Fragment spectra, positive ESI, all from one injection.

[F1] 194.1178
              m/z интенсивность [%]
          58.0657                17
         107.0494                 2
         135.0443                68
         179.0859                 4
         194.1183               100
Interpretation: Tentatively (4-carboxyphenyl)methyl-trimethylazanium, C[N+](C)(C)Cc1ccc(C(=O)O)cc1 (C11H16NO2, [M]+). tR 268 s.
Ranked candidates for C11H16NO2 [M]+: 0.57 (4-carboxyphenyl)methyl-trimethylazanium, C[N+](C)(C)Cc1ccc(C(=O)O)cc1; 0.06 (3-carboxyphenyl)methyl-trimethylazanium, C[N+](C)(C)Cc1cccc(C(=O)O)c1; 0.37 other
Assigned peaks: 194.1183 precursor; 135.0443 C8H7O2+ (C3H9N lost); 58.0657 C3H8N+

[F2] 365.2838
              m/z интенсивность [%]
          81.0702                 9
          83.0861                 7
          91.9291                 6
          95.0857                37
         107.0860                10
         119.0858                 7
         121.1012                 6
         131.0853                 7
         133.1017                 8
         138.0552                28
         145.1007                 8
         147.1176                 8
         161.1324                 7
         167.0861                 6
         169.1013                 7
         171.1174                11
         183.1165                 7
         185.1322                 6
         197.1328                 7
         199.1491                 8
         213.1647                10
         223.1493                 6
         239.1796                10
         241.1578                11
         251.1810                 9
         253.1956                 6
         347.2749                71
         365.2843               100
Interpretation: Ion formula probably C26H37O+. tR 268 s.
Ranked candidates: 0.06 C=C(C)C1CCC23CC=CC4C(C5(O)CCCC5)CCC42C=CC(C)=C3C1 as [M+H]+; 0.04 CC(=O)CCCC(C)C1CCC2C3=CC=C4CC(O)CC(O)C4(C)C3CCC21C as [M+H-2H2O]+; 0.90 other
Assigned peaks: 365.2843 precursor; 347.2749 C26H35+ (H2O lost); 253.1956 C19H25+; 239.1796 C18H23+; 223.1493 C17H19+; 213.1647 C16H21+; 199.1491 C15H19+; 197.1328 C15H17+; 185.1322 C14H17+; 183.1165 C14H15+; 171.1174 C13H15+; 169.1013 C13H13+; 167.0861 C13H11+; 161.1324 C12H17+; 147.1176 C11H15+; 145.1007 C11H13+; 133.1017 C10H13+; 131.0853 C10H11+; 121.1012 C9H13+; 119.0858 C9H11+; 107.0860 C8H11+; 95.0857 C7H11+; 83.0861 C6H11+; 81.0702 C6H9+

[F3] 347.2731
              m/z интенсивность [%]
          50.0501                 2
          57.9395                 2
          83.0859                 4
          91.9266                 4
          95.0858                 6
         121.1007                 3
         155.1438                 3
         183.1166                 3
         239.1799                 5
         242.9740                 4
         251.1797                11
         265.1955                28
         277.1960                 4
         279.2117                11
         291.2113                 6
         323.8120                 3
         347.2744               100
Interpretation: Ion formula probably C26H35+. A better scan would help confirm this. tR 270 s.
Assigned peaks: 347.2744 precursor; 291.2113 C22H27+ (C4H8 lost); 279.2117 C21H27+ (C5H8 lost); 277.1960 C21H25+ (C5H10 lost); 265.1955 C20H25+ (C6H10 lost); 251.1797 C19H23+ (C7H12 lost); 239.1799 C18H23+; 183.1166 C14H15+; 121.1007 C9H13+; 95.0858 C7H11+; 83.0859 C6H11+

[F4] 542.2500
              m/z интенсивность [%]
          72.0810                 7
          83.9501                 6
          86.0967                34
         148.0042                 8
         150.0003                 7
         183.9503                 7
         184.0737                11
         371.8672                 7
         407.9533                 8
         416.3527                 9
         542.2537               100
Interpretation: By mass alone: 86.0967 C5H12N+, 72.0810 C4H10N+. Formula: undetermined. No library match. tR 274 s.

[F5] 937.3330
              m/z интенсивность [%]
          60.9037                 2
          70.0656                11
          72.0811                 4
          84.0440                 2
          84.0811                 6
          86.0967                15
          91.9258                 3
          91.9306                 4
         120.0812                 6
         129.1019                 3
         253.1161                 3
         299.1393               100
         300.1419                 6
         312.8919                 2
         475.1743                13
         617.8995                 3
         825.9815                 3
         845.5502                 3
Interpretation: Ion C45H53N4O18+, likely [M+H]+ of C45H52N4O18; structure open. Likely class: Tetrapyrroles and derivatives. tR 275 s.
Ranked candidates for C45H52N4O18 [M+H]+: 0.27 Bilirubin diglucuronide, C=CC1=C(C)C(=Cc2[nH]c(Cc3[nH]c(C=C4NC(=O)C(C)=C4C=C)c(C)c3CCC(=O)OC3OC(C(=O)O)C(O)C(O)C3O)c(CCC(=O)OC3OC(C(=O)O)C(O)C(O)C3O)c2C)NC1=O; 0.73 other
Assigned peaks: 299.1393 C17H19N2O3+; 120.0812 C8H10N+; 86.0967 C5H12N+; 84.0811 C5H10N+; 72.0811 C4H10N+; 70.0656 C4H8N+

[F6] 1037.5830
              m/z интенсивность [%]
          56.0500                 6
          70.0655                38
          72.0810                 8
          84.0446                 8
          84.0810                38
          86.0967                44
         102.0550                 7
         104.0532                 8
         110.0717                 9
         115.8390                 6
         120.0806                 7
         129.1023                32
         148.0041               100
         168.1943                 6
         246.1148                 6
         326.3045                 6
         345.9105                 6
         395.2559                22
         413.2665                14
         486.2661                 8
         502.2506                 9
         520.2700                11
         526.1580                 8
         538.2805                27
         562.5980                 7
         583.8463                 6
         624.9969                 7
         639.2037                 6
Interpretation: By mass alone: 129.1023 C6H13N2O+, 120.0806 C8H10N+, 110.0717 C5H8N3+, 102.0550 C4H8NO2+, 86.0967 C5H12N+, 84.0810 C5H10N+, 84.0446 C4H6NO+, 72.0810 C4H10N+, 70.0655 C4H8N+, 56.0500 C3H6N+. Commonly read as 86.0967 (leucine or isoleucine immonium), 84.0810 (lysine or pipecolate immonium), 70.0655 (proline immonium), though other structures fit. Formula: undetermined. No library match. tR 275 s.

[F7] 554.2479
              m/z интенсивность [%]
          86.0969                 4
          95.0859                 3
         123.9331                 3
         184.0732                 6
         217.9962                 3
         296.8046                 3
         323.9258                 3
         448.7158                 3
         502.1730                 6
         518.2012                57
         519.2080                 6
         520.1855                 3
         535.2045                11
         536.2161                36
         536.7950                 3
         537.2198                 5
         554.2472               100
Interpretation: By mass alone: 95.0859 C7H11+, 86.0969 C5H12N+. Formula candidates: C27H37N3NaO8+, score 0.27. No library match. tR 279 s.

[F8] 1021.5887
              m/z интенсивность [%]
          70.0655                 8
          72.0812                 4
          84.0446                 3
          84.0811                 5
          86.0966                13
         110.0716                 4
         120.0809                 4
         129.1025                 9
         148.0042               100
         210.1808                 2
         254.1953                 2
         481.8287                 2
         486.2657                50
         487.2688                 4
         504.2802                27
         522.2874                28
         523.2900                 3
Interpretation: Ion formula probably C52H90N2NaO12S2+. A better scan would help confirm this. tR 279 s.
Ranked candidates for C26H45NO6S [2M+Na]+: 0.30 Taurodeoxycholic acid, CC(CCC(=O)NCCS(=O)(=O)O)C1CCC2C3CCC4CC(O)CCC4(C)C3CC(O)C12C; 0.03 Taurochenodeoxycholic acid, CC(CCC(=O)NCCS(=O)(=O)O)C1CCC2C3C(O)CC4CC(O)CCC4(C)C3CCC12C; 0.03 CC(CCC(=O)NCCS(=O)(=O)O)C1CCC2C1C(C)CC1C2C(O)CC2CC(O)CCC21C; 0.64 other
Assigned peaks: 129.1025 C6H13N2O+; 86.0966 C5H12N+; 84.0811 C5H10N+; 72.0812 C4H10N+; 70.0655 C4H8N+

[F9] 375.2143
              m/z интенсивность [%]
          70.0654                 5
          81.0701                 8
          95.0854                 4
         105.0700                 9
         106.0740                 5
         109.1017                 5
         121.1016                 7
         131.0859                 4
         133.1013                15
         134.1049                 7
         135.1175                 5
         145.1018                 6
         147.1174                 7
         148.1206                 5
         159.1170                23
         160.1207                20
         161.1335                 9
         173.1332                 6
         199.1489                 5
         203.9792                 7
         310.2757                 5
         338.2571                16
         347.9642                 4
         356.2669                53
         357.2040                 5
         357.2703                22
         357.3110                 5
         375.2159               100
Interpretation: Ion C20H32NaO5+, likely [M+Na]+ of C20H32O5; structure open. tR 280 s.

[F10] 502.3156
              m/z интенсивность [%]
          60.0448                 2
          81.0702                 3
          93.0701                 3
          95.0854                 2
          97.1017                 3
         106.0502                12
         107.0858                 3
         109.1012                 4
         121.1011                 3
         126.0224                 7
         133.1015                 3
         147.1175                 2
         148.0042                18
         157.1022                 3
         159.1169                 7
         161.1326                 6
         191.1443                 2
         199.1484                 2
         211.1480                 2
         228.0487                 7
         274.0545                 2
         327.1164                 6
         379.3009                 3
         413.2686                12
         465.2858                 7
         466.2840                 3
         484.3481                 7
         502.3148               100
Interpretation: Ion formula probably C27H45NNaO6+. A better scan would help confirm this. tR 281 s.
Ranked candidates for C27H45NO6 [M+Na]+: 0.05 CCNC(=O)OC1CCC2(C)C(C1)CC(O)C1C2CC(O)C2(C)C(C(C)CCC(=O)O)CCC12; 0.05 Ala-CA, CC(NC(=O)CCC(C)C1CCC2C3C(O)CC4CC(O)CCC4(C)C3CC(O)C12C)C(=O)O; 0.04 CNCC(=O)OC1CCC2(C)C(C1)CC(O)C1C2CC(O)C2(C)C(C(C)CCC(=O)O)CCC12; 0.03 CC(CCC(=O)NCCC(=O)O)C1CCC2C3C(O)CC4CC(O)CCC4(C)C3CC(O)C12C; 0.83 other
Assigned peaks: 502.3148 precursor; 228.0487 C7H11NNaO6+; 211.1480 C16H19+; 199.1484 C15H19+; 191.1443 C13H19O+; 161.1326 C12H17+; 159.1169 C12H15+; 157.1022 C12H13+; 147.1175 C11H15+; 133.1015 C10H13+; 121.1011 C9H13+; 109.1012 C8H13+; 107.0858 C8H11+; 106.0502 C3H8NO3+; 97.1017 C7H13+; 95.0854 C7H11+; 93.0701 C7H9+; 81.0702 C6H9+; 60.0448 C2H6NO+

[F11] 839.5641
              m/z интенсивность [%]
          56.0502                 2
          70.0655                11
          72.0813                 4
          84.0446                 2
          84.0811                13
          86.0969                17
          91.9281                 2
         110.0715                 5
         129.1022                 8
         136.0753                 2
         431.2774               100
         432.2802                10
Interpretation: By mass alone: 129.1022 C6H13N2O+, 86.0969 C5H12N+, 84.0811 C5H10N+, 70.0655 C4H8N+. Commonly read as 86.0969 (leucine or isoleucine immonium), though other structures fit. Formula: undetermined. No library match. tR 282 s.

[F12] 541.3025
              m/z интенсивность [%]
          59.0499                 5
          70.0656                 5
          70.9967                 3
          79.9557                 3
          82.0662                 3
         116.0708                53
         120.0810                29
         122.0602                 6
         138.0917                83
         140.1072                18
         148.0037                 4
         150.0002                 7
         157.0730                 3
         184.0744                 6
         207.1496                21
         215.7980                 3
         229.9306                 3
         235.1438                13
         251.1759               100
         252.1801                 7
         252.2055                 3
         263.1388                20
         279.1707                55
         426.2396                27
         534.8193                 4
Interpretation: Ion C29H41N4O6+, likely [M+H]+ of C29H40N4O6; structure open. tR 283 s.
Assigned peaks: 426.2396 C24H32N3O4+; 279.1707 C15H23N2O3+; 263.1388 C14H19N2O3+; 251.1759 C14H23N2O2+; 235.1438 C13H19N2O2+; 207.1496 C12H19N2O+; 140.1072 C8H14NO+; 138.0917 C8H12NO+; 122.0602 C7H8NO+; 120.0810 C8H10N+; 116.0708 C5H10NO2+; 70.0656 C4H8N+; 59.0499 C3H7O+

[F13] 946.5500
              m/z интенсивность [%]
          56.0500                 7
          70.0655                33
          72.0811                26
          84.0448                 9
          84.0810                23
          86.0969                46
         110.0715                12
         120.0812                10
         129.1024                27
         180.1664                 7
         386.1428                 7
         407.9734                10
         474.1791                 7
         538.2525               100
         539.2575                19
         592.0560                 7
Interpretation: By mass alone: 129.1024 C6H13N2O+, 120.0812 C8H10N+, 110.0715 C5H8N3+, 86.0969 C5H12N+, 84.0810 C5H10N+, 84.0448 C4H6NO+, 72.0811 C4H10N+, 70.0655 C4H8N+, 56.0500 C3H6N+. Commonly read as 86.0969 (leucine or isoleucine immonium), 84.0810 (lysine or pipecolate immonium), 70.0655 (proline immonium), though other structures fit. Formula: undetermined. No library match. tR 284 s.

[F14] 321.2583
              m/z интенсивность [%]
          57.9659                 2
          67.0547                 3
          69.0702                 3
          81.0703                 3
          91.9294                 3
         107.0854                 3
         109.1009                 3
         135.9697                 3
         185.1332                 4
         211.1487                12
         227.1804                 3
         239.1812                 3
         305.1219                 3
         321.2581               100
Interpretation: Ion formula probably C24H33+. A better scan would help confirm this. tR 285 s.
Assigned peaks: 321.2581 precursor; 227.1804 C17H23+ (C7H10 lost); 211.1487 C16H19+; 185.1332 C14H17+; 109.1009 C8H13+; 107.0854 C8H11+; 81.0703 C6H9+; 69.0702 C5H9+; 67.0547 C5H7+

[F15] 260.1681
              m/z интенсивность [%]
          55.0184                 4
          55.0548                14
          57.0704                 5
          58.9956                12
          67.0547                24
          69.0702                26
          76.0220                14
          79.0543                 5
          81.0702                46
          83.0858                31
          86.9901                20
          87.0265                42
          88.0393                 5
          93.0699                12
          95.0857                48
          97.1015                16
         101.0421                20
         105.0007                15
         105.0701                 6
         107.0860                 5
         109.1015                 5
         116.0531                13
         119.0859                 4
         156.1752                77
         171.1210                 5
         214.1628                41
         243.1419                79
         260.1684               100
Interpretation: Tentatively 2-nonyl-1,3-thiazolidine-4-carboxylic acid, CCCCCCCCCC1NC(C(=O)O)CS1 (C13H25NO2S, [M+H]+). Likely class: Carboxylic acids and derivatives. tR 290 s.
Ranked candidates for C13H25NO2S [M+H]+: 0.58 2-nonyl-1,3-thiazolidine-4-carboxylic acid, CCCCCCCCCC1NC(C(=O)O)CS1; 0.42 other
Assigned peaks: 260.1684 precursor; 243.1419 C13H23O2S+ (NH3 lost); 214.1628 C12H24NS+ (CH2O2 lost); 171.1210 C10H19S+ (C3H7NO2 lost); 156.1752 C10H22N+; 119.0859 C9H11+; 116.0531 C5H10NS+; 109.1015 C8H13+; 107.0860 C8H11+; 105.0701 C8H9+; 105.0007 C3H5O2S+; 101.0421 C5H9S+; 97.1015 C7H13+; 95.0857 C7H11+; 93.0699 C7H9+; 88.0393 C3H6NO2+; 87.0265 C4H7S+; 86.9901 C3H3OS+; 83.0858 C6H11+; 81.0702 C6H9+; 79.0543 C6H7+; 76.0220 C2H6NS+; 69.0702 C5H9+; 67.0547 C5H7+; 58.9956 C2H3S+; 57.0704 C4H9+; 55.0548 C4H7+; 55.0184 C3H3O+

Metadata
Organism: Mus musculus
Instrument: Q Exactive
This injection: material: jejunum; extract: methanol-water (1:1); method: reverse phase C18, positive ESI, Q Exactive
Project: ABX 3D Mouse Plates 1-16
Accession: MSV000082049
